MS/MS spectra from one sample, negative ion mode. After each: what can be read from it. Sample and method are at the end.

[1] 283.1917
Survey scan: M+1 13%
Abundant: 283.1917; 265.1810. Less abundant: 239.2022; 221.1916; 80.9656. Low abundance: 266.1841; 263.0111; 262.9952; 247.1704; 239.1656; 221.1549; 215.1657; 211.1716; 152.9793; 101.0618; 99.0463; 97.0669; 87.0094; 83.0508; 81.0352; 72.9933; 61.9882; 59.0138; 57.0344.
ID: Likely formula C16H28O4 ([M-H]-, ion C16H27O4-). Class: Fatty Acyls. It comes off at 2.2 min. Energy setting: 30.
Peak assignments: 57.0344 C3H5O-; 59.0138 C2H3O2-; 72.9933 C2HO3-; 83.0508 C5H7O-; 87.0094 C3H3O3-; 97.0669 C6H9O-; 101.0618 C5H9O2-; 215.1657 C12H23O3- loss of C4H4O; 221.1549 C14H21O2- loss of C2H6O2; 221.1916 C15H25O- loss of CH2O3; 239.1656 C14H23O3- loss of C2H4O; 239.2022 C15H27O2- loss of CO2; 265.1810 C16H25O3- loss of H2O; 283.1917 precursor

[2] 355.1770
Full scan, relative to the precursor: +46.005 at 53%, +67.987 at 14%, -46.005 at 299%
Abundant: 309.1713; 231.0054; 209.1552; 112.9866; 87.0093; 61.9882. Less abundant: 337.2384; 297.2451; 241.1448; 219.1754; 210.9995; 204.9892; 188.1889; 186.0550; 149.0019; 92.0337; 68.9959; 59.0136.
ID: Mass differences fit CH2O2 to 309.1713. Small ions: 87.0093 C3H3O3-, 59.0136 C2H3O2-. It comes off at 2.3 min. Energy setting: 30.

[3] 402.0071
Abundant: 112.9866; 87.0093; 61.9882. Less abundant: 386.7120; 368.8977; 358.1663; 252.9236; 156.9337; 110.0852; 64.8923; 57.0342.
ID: Small ions: 87.0093 C3H3O3-, 57.0342 C3H5O-. It comes off at 2.3 min. Energy setting: 30.

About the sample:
Sample origin: Homo sapiens
Mass spectrometer: Thermo Q Exactive Orbitrap
Extract: methanol/MTBE/water lipid extraction (upper MTBE phase)
Strain: MiaPaCa-2
Material: pancreatic cancer cells
Sample: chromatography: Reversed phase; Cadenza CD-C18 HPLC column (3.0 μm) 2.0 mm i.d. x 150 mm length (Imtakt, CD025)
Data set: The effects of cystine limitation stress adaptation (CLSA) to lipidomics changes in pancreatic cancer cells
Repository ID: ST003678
